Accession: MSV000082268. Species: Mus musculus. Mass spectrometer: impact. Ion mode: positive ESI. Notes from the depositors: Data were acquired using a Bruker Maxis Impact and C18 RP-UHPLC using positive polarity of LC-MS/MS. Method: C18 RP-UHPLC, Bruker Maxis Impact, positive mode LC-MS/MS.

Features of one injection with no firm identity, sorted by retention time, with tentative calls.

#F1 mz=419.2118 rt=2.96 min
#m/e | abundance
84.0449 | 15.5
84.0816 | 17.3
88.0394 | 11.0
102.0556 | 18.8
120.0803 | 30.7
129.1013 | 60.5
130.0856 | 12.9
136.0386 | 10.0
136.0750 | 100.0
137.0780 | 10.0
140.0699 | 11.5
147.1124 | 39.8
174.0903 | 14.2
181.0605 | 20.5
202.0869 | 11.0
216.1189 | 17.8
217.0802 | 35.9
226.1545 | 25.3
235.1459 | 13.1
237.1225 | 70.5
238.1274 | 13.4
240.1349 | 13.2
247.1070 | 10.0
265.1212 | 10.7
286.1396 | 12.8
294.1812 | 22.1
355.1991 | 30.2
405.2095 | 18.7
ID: By mass alone: 147.1124 C6H15N2O2+, 140.0699 C7H10NO2+, 136.0750 C8H10NO+, 130.0856 C6H12NO2+, 120.0803 C8H10N+, 88.0394 C3H6NO2+. Possible markers: 136.0750 (tyrosine immonium), 120.0803 (phenylalanine immonium).

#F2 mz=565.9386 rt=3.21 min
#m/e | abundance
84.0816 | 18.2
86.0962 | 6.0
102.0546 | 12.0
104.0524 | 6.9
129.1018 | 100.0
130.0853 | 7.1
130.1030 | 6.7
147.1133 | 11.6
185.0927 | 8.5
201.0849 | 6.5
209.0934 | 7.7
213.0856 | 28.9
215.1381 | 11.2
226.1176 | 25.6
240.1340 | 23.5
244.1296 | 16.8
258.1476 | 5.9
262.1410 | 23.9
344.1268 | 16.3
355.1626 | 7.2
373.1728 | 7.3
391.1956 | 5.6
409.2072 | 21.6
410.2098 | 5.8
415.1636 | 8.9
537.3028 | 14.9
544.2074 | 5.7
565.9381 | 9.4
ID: By mass alone: 129.1018 C6H13N2O+, 102.0546 C4H8NO2+, 86.0962 C5H12N+.

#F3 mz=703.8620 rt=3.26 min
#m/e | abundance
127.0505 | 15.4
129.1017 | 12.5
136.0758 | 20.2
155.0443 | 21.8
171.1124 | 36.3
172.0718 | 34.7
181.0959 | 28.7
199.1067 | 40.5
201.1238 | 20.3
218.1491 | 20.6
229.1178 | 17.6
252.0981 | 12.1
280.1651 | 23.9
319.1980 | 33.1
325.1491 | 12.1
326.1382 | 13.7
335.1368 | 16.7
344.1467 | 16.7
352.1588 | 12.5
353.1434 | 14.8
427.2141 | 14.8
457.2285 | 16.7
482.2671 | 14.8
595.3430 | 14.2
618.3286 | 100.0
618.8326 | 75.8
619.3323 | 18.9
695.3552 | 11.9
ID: By mass alone: 171.1124 C8H15N2O2+, 155.0443 C6H7N2O3+, 136.0758 C8H10NO+, 129.1017 C6H13N2O+. Possible markers: 136.0758 (tyrosine immonium).

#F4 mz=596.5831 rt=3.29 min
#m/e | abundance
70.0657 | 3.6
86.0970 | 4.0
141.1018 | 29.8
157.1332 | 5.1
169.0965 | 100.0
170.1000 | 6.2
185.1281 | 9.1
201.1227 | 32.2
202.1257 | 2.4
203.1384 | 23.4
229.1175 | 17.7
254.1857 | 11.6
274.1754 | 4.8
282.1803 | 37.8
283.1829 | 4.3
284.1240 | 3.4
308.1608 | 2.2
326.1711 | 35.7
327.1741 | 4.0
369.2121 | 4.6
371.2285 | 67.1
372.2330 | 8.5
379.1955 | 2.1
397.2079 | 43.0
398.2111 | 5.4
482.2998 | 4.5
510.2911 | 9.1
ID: By mass alone: 169.0965 C8H13N2O2+, 157.1332 C8H17N2O+, 141.1018 C7H13N2O+.

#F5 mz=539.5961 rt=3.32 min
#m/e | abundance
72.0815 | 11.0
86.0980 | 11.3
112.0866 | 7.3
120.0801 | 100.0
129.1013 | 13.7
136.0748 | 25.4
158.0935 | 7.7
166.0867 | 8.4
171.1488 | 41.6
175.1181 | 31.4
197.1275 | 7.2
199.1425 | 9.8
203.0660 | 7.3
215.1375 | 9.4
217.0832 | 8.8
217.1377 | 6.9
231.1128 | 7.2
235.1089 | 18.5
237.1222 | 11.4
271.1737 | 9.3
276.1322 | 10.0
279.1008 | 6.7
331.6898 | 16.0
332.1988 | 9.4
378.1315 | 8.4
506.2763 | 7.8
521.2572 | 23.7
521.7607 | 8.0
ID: By mass alone: 171.1488 C9H19N2O+, 120.0801 C8H10N+, 112.0866 C5H10N3+. Possible markers: 120.0801 (phenylalanine immonium).

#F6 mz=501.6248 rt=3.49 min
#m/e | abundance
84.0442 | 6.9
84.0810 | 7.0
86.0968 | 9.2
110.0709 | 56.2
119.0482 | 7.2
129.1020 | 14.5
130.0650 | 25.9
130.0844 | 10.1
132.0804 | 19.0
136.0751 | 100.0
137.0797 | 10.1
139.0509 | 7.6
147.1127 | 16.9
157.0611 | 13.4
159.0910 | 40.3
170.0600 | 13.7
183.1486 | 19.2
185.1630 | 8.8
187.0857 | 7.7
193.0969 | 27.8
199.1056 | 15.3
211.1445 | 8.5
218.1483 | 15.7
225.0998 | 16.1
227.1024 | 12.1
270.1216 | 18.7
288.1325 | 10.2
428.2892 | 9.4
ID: By mass alone: 159.0910 C10H11N2+, 147.1127 C6H15N2O2+, 136.0751 C8H10NO+, 132.0804 C9H10N+, 130.0650 C9H8N+, 129.1020 C6H13N2O+, 110.0709 C5H8N3+, 86.0968 C5H12N+, 84.0810 C5H10N+, 84.0442 C4H6NO+. Possible markers: 159.0910 (tryptophan immonium), 136.0751 (tyrosine immonium), 130.0650 (indole methylene).

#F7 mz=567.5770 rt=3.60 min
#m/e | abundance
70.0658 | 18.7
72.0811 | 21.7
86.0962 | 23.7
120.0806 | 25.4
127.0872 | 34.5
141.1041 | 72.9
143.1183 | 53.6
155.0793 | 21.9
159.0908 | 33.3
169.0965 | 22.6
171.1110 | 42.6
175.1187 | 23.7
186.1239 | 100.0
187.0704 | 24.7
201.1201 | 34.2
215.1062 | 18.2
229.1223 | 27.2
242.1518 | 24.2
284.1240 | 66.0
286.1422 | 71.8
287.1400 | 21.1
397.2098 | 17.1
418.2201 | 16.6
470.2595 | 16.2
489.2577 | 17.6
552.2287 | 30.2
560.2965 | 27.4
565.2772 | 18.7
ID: By mass alone: 169.0965 C8H13N2O2+, 159.0908 C10H11N2+, 120.0806 C8H10N+, 86.0962 C5H12N+, 72.0811 C4H10N+. Possible markers: 159.0908 (tryptophan immonium), 120.0806 (phenylalanine immonium), 86.0962 (leucine or isoleucine immonium).

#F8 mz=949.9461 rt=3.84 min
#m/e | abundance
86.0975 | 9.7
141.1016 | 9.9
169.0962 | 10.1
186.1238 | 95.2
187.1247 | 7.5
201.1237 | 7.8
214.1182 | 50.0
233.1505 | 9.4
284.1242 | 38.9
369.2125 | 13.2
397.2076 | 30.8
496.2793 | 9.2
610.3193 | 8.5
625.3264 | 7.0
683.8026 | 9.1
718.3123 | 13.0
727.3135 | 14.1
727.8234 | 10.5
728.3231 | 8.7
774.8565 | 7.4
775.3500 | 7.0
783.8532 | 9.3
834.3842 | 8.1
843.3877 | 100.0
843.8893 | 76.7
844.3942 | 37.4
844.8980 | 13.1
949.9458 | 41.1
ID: By mass alone: 141.1016 C7H13N2O+.

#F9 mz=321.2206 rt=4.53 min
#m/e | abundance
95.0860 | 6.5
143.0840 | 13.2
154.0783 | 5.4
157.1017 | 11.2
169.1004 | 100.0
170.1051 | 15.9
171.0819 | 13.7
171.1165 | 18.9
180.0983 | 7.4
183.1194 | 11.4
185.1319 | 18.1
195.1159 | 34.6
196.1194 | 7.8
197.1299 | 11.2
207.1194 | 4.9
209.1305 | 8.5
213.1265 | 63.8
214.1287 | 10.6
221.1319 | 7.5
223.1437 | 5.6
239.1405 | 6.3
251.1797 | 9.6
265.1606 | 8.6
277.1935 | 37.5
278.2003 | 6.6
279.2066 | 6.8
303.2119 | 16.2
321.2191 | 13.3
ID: Ion formula probably C23H29O+. This scan alone may not settle the call. Confidence 0.73.
Peak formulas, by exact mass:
321.2191 = C23H29O+ precursor
277.1935 = C21H25+ loss of C2H4O
251.1797 = C19H23+ loss of C4H6O
221.1319 = C17H17+
213.1265 = C15H17O+
195.1159 = C15H15+
185.1319 = C14H17+
171.1165 = C13H15+
169.1004 = C13H13+
157.1017 = C12H13+
95.0860 = C7H11+

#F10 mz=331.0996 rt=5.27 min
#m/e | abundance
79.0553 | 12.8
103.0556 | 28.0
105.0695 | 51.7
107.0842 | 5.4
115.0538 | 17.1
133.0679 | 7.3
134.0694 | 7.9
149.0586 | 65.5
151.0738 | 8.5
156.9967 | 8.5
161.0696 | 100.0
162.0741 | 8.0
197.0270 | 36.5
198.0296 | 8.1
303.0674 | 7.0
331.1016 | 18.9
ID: [M+H]+ of C18H18O4S, probably 4,4'-Sulfonylbis[2-(prop-2-en-1-yl)phenol], C=CCc1cc(S(=O)(=O)c2ccc(O)c(CC=C)c2)ccc1O. Likely class: Benzene and substituted derivatives. Confidence 0.79.
Candidates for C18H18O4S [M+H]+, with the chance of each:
4,4'-Sulfonylbis[2-(prop-2-en-1-yl)phenol], C=CCc1cc(S(=O)(=O)c2ccc(O)c(CC=C)c2)ccc1O 0.79
1-prop-2-enoxy-4-(4-prop-2-enoxyphenyl)sulfonylbenzene, C=CCOc1ccc(S(=O)(=O)c2ccc(OCC=C)cc2)cc1 0.12
something else 0.09
Peak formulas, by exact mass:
331.1016 = C18H19O4S+ precursor
303.0674 = C16H15O4S+ loss of C2H4
197.0270 = C9H9O3S+
149.0586 = C9H9O2+
133.0679 = C6H13OS+
115.0538 = C9H7+
105.0695 = C8H9+

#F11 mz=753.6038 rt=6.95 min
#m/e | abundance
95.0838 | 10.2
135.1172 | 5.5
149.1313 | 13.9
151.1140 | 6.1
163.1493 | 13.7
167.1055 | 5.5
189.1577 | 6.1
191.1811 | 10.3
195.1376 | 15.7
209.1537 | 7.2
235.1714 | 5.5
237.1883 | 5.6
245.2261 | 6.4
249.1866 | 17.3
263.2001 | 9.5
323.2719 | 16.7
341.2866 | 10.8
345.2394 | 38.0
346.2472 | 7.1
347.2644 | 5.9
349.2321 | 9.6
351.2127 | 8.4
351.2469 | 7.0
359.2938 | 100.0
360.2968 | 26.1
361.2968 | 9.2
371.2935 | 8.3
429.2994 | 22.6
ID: Composition C48H81O6+; not identified further. This scan alone may not settle the call. Confidence 0.98.
Peak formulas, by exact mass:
429.2994 = C27H41O4+
371.2935 = C25H39O2+
359.2938 = C24H39O2+
323.2719 = C24H35+
263.2001 = C17H27O2+
245.2261 = C18H29+
209.1537 = C13H21O2+
195.1376 = C12H19O2+
167.1055 = C10H15O2+
149.1313 = C11H17+
135.1172 = C10H15+

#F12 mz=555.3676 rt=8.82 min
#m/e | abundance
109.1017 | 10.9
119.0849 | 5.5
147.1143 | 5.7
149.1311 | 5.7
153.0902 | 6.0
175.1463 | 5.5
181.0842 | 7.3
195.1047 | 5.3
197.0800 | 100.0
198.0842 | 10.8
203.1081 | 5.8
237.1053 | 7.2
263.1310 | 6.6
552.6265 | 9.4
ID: Ion formula probably C34H51O6+. Confidence 0.77.
Peak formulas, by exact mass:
197.0800 = C10H13O4+
153.0902 = C9H13O2+
149.1311 = C11H17+
119.0849 = C9H11+
109.1017 = C8H13+
